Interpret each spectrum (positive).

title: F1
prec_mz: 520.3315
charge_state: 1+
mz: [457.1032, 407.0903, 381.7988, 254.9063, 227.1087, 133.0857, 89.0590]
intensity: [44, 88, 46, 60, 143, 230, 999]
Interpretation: Likely undecaethylene glycol, OCCOCCOCCOCCOCCOCCOCCOCCOCCOCCOCCO (C22H46O12, [M+NH4]+). Confidence 0.83. Retention 1.2 min.
Possible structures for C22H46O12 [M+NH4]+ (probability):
  undecaethylene glycol, OCCOCCOCCOCCOCCOCCOCCOCCOCCOCCOCCO, p=83%
  not listed, p=17%
Peak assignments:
  m/z 133.0857 C6H13O3+ (piece *CCOCCOCCO)
  m/z 89.0590 C4H9O2+ (piece *CCOCCO)

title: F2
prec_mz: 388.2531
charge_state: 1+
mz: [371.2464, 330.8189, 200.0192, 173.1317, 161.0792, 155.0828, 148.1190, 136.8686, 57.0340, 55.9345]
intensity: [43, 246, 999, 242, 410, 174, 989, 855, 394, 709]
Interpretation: The ion is C16H38NO9+. A better scan would help confirm this. Retention 1.1 min.

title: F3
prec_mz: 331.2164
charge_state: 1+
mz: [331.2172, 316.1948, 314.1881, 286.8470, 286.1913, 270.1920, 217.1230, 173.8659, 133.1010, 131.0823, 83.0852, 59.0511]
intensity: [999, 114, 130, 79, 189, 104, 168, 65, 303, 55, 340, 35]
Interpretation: Tentative composition C23H27N2+. Confidence 0.82. Retention 1.1 min.
Possible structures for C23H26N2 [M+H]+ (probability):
  Leucomalachite green, CN(C)c1ccc(C(c2ccccc2)c2ccc(N(C)C)cc2)cc1, p=29%
  CN1c2ccc(Nc3ccccc3)cc2C2=C(CCC2)C12CCCC2, p=3%
  not listed, p=68%
Peak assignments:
  m/z 331.2172 C23H27N2+ precursor
  m/z 316.1948 C22H24N2+•
  m/z 314.1881 C23H24N+ loss of NH3
  m/z 133.1010 C10H13+
  m/z 83.0852 C6H11+

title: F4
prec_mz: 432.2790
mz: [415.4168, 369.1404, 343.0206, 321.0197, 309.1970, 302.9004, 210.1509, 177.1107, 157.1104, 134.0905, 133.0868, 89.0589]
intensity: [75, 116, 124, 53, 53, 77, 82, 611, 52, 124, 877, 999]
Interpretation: Tentative composition C18H42NO10+. A better scan would help confirm this. Retention 1.1 min.

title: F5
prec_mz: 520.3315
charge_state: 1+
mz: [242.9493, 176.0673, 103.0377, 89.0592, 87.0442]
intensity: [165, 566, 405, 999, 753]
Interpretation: Likely undecaethylene glycol, OCCOCCOCCOCCOCCOCCOCCOCCOCCOCCOCCO (C22H46O12, [M+NH4]+). Confidence 0.83. Retention 1.2 min.
Possible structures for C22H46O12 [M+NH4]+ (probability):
  undecaethylene glycol, OCCOCCOCCOCCOCCOCCOCCOCCOCCOCCOCCO, p=83%
  not listed, p=17%
Peak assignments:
  m/z 89.0592 C4H9O2+ (piece *CCOCCO)
  m/z 87.0442 C4H7O2+

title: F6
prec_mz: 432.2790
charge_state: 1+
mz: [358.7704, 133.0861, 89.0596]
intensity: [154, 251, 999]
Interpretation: Tentative composition C18H42NO10+. A better scan would help confirm this. Confidence 0.79. Retention 1.1 min.
Peak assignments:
  m/z 133.0861 C6H13O3+
  m/z 89.0596 C4H9O2+

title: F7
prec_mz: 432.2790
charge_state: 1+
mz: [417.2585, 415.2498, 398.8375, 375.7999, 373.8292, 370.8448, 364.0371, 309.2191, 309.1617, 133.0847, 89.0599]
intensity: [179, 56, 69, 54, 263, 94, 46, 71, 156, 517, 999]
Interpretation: Tentative composition C18H42NO10+. A better scan would help confirm this. Confidence 0.78. Retention 1.1 min.
Peak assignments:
  m/z 133.0847 C6H13O3+
  m/z 89.0599 C4H9O2+

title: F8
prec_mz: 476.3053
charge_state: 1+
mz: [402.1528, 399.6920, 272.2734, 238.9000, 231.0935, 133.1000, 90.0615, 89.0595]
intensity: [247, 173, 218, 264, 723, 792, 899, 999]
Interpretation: Tentative composition C20H46NO11+. A better scan would help confirm this. Some main peaks are unassigned, so the spectrum may be mixed. Retention 1.1 min.

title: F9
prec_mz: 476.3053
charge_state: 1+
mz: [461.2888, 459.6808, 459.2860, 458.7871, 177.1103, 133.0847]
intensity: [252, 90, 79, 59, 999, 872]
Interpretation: The ion is C20H46NO11+. A better scan would help confirm this. Some main peaks are unassigned, so the spectrum may be mixed. Retention 1.1 min.

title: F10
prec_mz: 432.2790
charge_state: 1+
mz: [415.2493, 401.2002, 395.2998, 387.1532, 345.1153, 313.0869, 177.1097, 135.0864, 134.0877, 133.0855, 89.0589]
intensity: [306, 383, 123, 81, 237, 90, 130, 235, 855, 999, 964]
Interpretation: Tentative composition C18H42NO10+. A better scan would help confirm this. Retention 1.2 min.

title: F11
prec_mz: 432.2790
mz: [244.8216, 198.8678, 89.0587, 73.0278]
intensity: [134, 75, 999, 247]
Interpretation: Likely Nonaethylene glycol, OCCOCCOCCOCCOCCOCCOCCOCCOCCO (C18H38O10, [M+NH4]+). A better scan would help confirm this. Confidence 0.72. Retention 1.1 min.
Possible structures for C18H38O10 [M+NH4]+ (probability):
  Nonaethylene glycol, OCCOCCOCCOCCOCCOCCOCCOCCOCCO, p=72%
  not listed, p=28%
Peak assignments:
  m/z 89.0587 C4H9O2+ (piece *CCOCCO)
  m/z 73.0278 C3H5O2+

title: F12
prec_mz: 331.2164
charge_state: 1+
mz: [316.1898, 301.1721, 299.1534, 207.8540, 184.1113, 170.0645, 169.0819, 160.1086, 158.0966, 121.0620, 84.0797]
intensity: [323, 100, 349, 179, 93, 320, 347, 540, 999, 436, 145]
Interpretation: Tentative composition C23H27N2+. Some main peaks are unassigned, so the spectrum may be mixed. Retention 1.1 min.

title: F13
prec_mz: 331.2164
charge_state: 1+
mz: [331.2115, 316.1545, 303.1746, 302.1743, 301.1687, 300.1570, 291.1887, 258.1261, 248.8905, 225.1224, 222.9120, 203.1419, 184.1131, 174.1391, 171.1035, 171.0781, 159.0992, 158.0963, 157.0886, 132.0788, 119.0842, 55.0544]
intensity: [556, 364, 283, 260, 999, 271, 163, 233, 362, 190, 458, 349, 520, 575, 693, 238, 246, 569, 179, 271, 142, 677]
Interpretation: Formula candidates: C23H27N2+ 0.50. By mass alone: 158.0963 C11H12N+, 55.0544 C4H7+. Retention 1.1 min.

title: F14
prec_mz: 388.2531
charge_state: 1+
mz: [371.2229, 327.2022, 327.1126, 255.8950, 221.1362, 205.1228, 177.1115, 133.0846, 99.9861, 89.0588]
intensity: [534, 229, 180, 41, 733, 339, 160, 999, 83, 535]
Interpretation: The ion is C16H38NO9+. A better scan would help confirm this. Retention 1.1 min.

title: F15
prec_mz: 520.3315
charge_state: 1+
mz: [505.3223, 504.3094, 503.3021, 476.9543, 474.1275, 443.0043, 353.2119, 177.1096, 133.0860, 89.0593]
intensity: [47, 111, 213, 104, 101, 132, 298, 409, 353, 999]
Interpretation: The ion is C22H50NO12+. A better scan would help confirm this. Retention 1.1 min.

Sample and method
Mass spectrometer: 6545 Q-TOF LC/MS
This injection: run type: blank; method: methanol blank
Title: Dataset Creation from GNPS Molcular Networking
